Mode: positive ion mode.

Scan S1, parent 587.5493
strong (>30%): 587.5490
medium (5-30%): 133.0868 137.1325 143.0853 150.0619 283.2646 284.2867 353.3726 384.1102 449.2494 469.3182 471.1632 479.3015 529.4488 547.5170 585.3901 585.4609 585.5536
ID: Ion formula probably C36H72N2NaO2+. This ion alone may not settle the call. It comes off at 643 s.

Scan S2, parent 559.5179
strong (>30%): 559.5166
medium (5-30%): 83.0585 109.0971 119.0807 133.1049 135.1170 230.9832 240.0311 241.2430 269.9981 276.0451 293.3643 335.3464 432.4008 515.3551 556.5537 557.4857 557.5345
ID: Ion formula probably C34H68N2NaO2+. This ion alone may not settle the call. It comes off at 676 s.

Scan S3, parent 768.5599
strong (>30%): 184.0726 627.5390
medium (5-30%): 86.0708 121.0254 133.1046 149.1327 [C11H17+] 164.0062 186.0875 [C5H17NO4P+] 203.1797 [C15H23+] 240.0304 473.9361 579.5436 [C41H71O+] 605.5365 628.5401 [C37H75NO4P+] 707.5467 709.5082 [C41H74O7P+ (loss of C2H5NO)] 725.5588 766.5530
ID: Ion formula probably C43H79NO8P+. A better scan would help confirm this. It comes off at 438 s.

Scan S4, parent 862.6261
strong (>30%): 264.2673 [C18H34N+] 502.4991 [C34H64NO+] 520.5063 [C34H66NO2+] 521.5142
medium (5-30%): 265.2723 282.2764 [C18H36NO+] 283.2861 504.5233 522.5285 623.5103 [C34H71O9+] 679.5526 [C41H75O7+] 683.5797 [C41H79O7+] 738.5016 [C37H72NO13+] 796.5149 844.6107 [C46H86NO12+ (loss of H2O)] 845.6149 845.6472 846.6144
ID: Ion C46H88NO13+, likely [M+H]+ of C46H87NO13; structure open. It comes off at 631 s.

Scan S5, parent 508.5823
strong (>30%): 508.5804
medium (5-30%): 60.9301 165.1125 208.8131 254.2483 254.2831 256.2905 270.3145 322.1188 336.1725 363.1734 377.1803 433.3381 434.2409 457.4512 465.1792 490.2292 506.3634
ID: Ion formula probably C35H74N+. A better scan would help confirm this. It comes off at 552 s.

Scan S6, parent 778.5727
strong (>30%): 184.0733 361.2748 385.2734
medium (5-30%): 68.0015 171.0999 [C9H15O3+] 185.0683 186.0797 207.1507 269.2276 [C20H29+] 339.2920 362.2884 387.2897 [C25H39O3+] 389.3011 [C25H41O3+] 390.2734 [C20H41NO4P+] 416.2850 605.5497 [C39H73O4+] 635.5469 [C40H76O3P+] 639.5518
ID: Ion formula probably C45H81NO7P+. It comes off at 484 s.

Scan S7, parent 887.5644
strong (>30%): 341.3066 [C21H41O3+] 627.5350 [C41H71O4+] 628.5384
medium (5-30%): 105.0713 133.1139 138.0604 163.1466 [C12H19+] 183.9732 205.1184 228.1907 269.2325 283.0184 [C8H12O9P+] 551.2952 [C26H48O10P+] 607.5611 [C39H75O4+] 625.5724 629.5436 676.8126 743.6306
ID: Likely the lipid PI 38:4 (C47H83O13P, [M+H]+). It comes off at 440 s.

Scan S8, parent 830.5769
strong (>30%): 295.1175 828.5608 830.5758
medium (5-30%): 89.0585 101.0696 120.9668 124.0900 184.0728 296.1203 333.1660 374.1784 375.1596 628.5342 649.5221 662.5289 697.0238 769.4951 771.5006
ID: Mass differences fit C3H9N to 771.5006. Low-mass fragments fit 101.0696 C4H9N2O+, 89.0585 C4H9O2+. It comes off at 664 s.

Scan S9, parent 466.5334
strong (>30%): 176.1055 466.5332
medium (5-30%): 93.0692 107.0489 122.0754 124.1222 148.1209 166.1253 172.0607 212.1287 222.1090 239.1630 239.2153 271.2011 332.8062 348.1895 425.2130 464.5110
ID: Ion formula probably C32H68N+. A better scan would help confirm this. It comes off at 593 s.

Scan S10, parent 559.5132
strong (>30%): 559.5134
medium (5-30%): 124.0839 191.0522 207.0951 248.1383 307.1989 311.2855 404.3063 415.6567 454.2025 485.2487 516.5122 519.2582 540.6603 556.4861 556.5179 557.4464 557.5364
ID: Ion formula probably C34H68N2NaO2+. This ion alone may not settle the call. It comes off at 640 s.

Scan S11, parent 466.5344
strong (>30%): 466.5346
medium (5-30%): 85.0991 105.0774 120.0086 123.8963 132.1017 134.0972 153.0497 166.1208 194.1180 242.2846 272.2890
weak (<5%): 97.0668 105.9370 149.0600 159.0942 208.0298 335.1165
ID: Ion formula probably C32H68N+. It comes off at 597 s.

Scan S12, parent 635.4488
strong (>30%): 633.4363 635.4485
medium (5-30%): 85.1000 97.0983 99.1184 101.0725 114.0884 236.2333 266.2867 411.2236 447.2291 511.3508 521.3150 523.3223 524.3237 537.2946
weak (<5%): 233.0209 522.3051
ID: Ion formula probably C35H64NaO8+. This ion alone may not settle the call. It comes off at 655 s.

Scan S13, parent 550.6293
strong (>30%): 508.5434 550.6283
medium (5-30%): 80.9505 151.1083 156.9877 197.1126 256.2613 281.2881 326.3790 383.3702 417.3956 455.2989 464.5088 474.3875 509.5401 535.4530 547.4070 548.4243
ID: Ion formula probably C38H80N+. A better scan would help confirm this. Much of the strong signal is not assigned to this ion. It comes off at 633 s.

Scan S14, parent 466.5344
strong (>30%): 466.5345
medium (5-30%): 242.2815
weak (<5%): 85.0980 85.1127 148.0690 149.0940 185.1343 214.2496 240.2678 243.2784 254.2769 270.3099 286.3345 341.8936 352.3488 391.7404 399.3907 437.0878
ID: Ion formula probably C32H68N+. It comes off at 604 s.

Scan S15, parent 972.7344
strong (>30%): 264.2689 [C18H34N+] 612.6097 [C42H78NO+] 628.6029 [C42H78NO2+] 630.6180 [C42H80NO2+] 631.6208 632.6219 954.7228 [C54H100NO12+ (loss of H2O)]
medium (5-30%): 265.2699 282.2763 [C18H36NO+] 475.3876 [C34H51O+] 610.5943 [C42H76NO+] 611.5830 611.6178 613.7014 629.6073 [C39H81O5+] 790.6642 [C52H88NO4+] 952.7043 955.7218
ID: Ion C54H102NO13+, likely [M+H]+ of C54H101NO13; structure open. Class: Sphingolipids. It comes off at 505 s.

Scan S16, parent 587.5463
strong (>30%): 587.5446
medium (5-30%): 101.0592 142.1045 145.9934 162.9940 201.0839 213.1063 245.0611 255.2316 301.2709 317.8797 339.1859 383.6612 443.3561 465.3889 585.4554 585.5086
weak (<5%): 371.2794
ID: Ion formula probably C36H72N2NaO2+. This ion alone may not settle the call. It comes off at 683 s.

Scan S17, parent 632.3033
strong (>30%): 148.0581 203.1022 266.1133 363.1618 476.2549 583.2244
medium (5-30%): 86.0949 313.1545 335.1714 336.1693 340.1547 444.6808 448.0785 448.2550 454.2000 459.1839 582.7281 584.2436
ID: Low-mass fragments fit 86.0949 C5H12N+. Possible markers: 86.0949 (leucine or isoleucine immonium). It comes off at 189 s.

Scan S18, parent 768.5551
strong (>30%): 184.0738
medium (5-30%): 97.0629 109.1031 111.1182 117.0715 147.1344 164.0060 169.0672 185.0799 190.0132 267.2674 [C18H35O+] 274.0998 341.3042 [C21H41O3+] 599.5032 [C39H67O4+] 627.5276 628.5342 667.4897 687.9254
ID: Ion C43H79NO8P+, likely [M+H]+ of C43H78NO8P; structure open. Class: Glycerophospholipids. It comes off at 441 s.

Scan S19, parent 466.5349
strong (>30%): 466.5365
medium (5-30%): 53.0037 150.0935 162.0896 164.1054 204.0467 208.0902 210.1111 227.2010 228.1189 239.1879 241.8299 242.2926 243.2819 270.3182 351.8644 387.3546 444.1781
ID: Ion formula probably C32H68N+. A better scan would help confirm this. It comes off at 590 s.

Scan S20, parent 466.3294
strong (>30%): 294.3146 [C20H40N+] 295.3170 312.3253 [C20H42NO+]
medium (5-30%): 124.0157 [C2H7NO3P+] 155.0085 [C3H8O5P+] 296.3182 313.3246 448.3428 466.3242 [precursor]
weak (<5%): 106.0003 173.0318 257.2970 267.9240 295.3616 297.3289 392.2978 393.2945 449.3283
ID: Tentatively the lipid LPE O-18:1 (C23H48NO6P, [M+H]+). A better scan would help confirm this. It comes off at 454 s.

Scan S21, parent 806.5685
strong (>30%): 184.0718
medium (5-30%): 146.9788 164.0081 169.0617 [C5H14O4P+] 170.1024 264.2638 286.2633 479.1736 542.5262 [C37H68NO+] 601.5225 606.5570 619.0103 623.5005 627.5209 662.6027 725.5499 [C42H78O7P+ (loss of C4H3NO)] 744.9955 747.4925 [C43H72O8P+ (loss of C3H9N)]
ID: Likely the lipid PC 38:6 (C46H80NO8P, [M+H]+). It comes off at 462 s.

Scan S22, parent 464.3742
strong (>30%): 148.1115 [C10H14N+] 149.0956 [C10H13O+] 166.1209 [C10H16NO+] 176.1067 [C11H14NO+] 194.1194 204.1013 [C12H14NO2+] 222.1104 [C12H16NO3+] 240.1222 [C12H18NO4+]
medium (5-30%): 85.1001 [C6H13+] 96.0804 [C6H10N+] 109.0639 [C7H9O+] 111.0430 [C6H7O2+] 133.0933 135.0939 223.1186 336.2245 336.9977 404.1873
ID: Ion formula probably C28H50NO4+. A better scan would help confirm this. It comes off at 594 s.

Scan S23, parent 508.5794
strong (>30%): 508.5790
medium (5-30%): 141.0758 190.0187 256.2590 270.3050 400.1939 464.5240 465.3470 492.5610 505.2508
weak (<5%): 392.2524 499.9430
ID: Ion formula probably C35H74N+. A better scan would help confirm this. It comes off at 557 s.

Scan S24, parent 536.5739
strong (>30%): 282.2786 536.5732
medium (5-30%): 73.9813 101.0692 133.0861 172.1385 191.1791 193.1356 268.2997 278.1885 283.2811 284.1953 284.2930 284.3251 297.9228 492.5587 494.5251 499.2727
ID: Ion formula probably C36H74NO+. A better scan would help confirm this. It comes off at 628 s.

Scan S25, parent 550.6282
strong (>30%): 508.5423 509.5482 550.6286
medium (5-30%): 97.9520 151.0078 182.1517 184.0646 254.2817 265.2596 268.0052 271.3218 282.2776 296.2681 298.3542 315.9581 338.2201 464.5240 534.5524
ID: Ion formula probably C38H80N+. Much of the strong signal is not assigned to this ion. It comes off at 624 s.

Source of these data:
Source given for the study: Homo sapiens
Instrument: maXis
Preparation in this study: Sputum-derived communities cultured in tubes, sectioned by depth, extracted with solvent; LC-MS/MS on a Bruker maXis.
Material: sputum culture section
Project: 3D WinCF Tubes
Keywords: cystic fibrosis
Accession: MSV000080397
